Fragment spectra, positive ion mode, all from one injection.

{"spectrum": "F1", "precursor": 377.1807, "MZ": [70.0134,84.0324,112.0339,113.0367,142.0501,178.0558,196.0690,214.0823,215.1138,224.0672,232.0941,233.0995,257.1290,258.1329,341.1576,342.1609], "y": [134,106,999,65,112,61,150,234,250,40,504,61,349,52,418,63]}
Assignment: Mass differences fit 2 H2O to 341.1576. Small ions: 142.0501 C6H8NO3+. RT 2.5 min.

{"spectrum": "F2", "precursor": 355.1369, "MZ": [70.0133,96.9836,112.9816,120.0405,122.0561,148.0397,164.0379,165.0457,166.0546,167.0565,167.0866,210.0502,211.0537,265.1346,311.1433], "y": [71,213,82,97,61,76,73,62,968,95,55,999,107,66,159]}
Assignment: Candidate ion formulas, none certain: C13H27N2O5S2+ (score 0.09, explains 89%). RT 2.7 min.

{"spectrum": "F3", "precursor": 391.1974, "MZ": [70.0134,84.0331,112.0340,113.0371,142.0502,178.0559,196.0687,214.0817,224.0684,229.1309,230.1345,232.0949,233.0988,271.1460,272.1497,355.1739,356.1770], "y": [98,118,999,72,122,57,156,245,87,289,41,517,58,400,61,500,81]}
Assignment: Mass differences fit 2 H2O to 355.1739. Small ions: 142.0502 C6H8NO3+. RT 2.8 min.

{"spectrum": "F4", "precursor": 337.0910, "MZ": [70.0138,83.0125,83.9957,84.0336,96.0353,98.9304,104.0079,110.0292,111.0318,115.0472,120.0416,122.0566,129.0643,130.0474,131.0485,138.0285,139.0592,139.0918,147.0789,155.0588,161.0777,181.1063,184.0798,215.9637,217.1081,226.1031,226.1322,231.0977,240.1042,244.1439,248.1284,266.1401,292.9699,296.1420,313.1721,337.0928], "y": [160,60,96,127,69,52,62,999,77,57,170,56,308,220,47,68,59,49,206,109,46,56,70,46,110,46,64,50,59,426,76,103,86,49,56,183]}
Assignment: Small ions: 138.0285 C5H4N3O2+, 83.0125 C4H3O2+. RT 4.5 min.

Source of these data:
MS platform: impact HD
Preparation in this study: Culture extracts by C18 SPE, resuspended in 80% methanol with amitriptyline standard; UltiMate 3000 UPLC, Kinetex C18 column (50x2.1 mm), Maxis Q-TOF, ESI positive, 5-100% acetonitrile gradient.
This injection: setting: growth temperature 28 C; run type: medium control; extract: water; medium: DSMZ medium 830
Project: Untargeted LC-MS/MS bacterial exometabolome
Repository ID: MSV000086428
